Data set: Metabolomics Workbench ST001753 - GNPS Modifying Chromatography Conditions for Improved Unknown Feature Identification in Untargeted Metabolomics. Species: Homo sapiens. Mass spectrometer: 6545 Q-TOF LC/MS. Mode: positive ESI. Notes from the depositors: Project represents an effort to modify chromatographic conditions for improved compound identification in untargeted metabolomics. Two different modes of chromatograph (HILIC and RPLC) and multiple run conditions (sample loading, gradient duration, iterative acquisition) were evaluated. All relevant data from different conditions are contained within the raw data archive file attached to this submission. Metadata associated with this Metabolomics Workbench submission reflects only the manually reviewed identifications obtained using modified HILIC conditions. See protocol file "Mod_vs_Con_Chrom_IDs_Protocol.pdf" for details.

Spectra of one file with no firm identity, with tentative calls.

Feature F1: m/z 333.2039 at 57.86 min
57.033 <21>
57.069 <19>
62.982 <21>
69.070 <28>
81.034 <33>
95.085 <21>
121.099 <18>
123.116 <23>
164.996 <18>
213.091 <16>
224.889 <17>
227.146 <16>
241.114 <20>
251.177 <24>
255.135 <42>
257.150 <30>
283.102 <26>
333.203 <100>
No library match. No formula scored well. Low-mass fragments fit 95.085 C7H11+, 81.034 C5H5O+, 69.070 C5H9+, 57.069 C4H9+, 57.033 C3H5O+.

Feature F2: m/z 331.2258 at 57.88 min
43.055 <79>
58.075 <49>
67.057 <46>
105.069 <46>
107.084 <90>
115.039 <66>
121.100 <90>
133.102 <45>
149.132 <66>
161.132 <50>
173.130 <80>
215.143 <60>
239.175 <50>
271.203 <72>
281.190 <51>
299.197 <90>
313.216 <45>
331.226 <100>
Tentative composition C21H31O3+.

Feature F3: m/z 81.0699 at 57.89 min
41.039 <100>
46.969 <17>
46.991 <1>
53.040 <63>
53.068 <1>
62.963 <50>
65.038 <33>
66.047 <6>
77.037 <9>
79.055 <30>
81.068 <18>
The ion is C6H9+. Possibly formed in the source.

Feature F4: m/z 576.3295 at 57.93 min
55.055 <5>
71.072 <6>
72.079 <5>
86.096 <16> "C5H12N+"
104.107 <100> "C5H14NO+"
179.139 <5>
184.072 <69> "C5H15NO4P+"
185.076 <16>
349.004 <6>
418.201 <10>
422.194 <9> "C18H33NO8P+"
436.207 <47> "C19H35NO8P+"
437.212 <5>
463.161 <5>
534.120 <5>
540.305 <6>
558.319 <39> "C28H49NO8P+ loss of H2O"
576.329 <89> "C28H51NO9P+ (precursor)"
A weak lead: LPC 20:4;O2, C28H50NO9P, [M+H]+.

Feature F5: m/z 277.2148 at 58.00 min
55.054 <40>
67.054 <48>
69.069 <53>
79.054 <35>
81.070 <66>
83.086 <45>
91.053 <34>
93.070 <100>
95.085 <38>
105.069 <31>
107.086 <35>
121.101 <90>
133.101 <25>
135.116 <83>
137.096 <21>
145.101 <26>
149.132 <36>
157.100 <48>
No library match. No formula scored well. Low-mass fragments fit 149.132 C11H17+, 145.101 C11H13+, 137.096 C9H13O+, 133.101 C10H13+, 121.101 C9H13+, 107.086 C8H11+, 105.069 C8H9+, 95.085 C7H11+, 93.070 C7H9+, 83.086 C6H11+, 81.070 C6H9+, 79.054 C6H7+, 67.054 C5H7+, 55.054 C4H7+.

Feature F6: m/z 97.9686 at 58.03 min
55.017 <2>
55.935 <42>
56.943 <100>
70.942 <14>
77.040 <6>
Likely inorganic or metal-containing ion.

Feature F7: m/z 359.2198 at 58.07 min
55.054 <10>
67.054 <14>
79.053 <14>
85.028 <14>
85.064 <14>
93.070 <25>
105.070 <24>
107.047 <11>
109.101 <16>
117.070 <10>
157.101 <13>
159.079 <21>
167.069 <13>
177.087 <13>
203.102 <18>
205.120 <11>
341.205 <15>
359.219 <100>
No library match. No formula scored well. Low-mass fragments fit 157.101 C12H13+, 117.070 C9H9+, 109.101 C8H13+, 105.070 C8H9+, 93.070 C7H9+, 85.028 C4H5O2+, 67.054 C5H7+, 55.054 C4H7+.

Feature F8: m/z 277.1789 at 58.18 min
55.055 <61> "C4H7+"
57.070 <39> "C4H9+"
67.054 <7> "C5H7+"
81.069 <5> "C6H9+"
83.085 <21> "C6H11+"
93.069 <8> "C7H9+"
105.070 <5> "C8H9+"
107.084 <11> "C8H11+"
109.065 <6> "C7H9O+"
121.100 <11> "C9H13+"
149.095 <7> "C10H13O+"
159.116 <11> "C12H15+"
161.093 <6>
177.089 <4>
179.105 <17>
183.116 <5> "C14H15+ loss of C3H10O3"
235.167 <100>
277.179 <20> "C17H25O3+ (precursor)"
Tentative composition C17H25O3+.
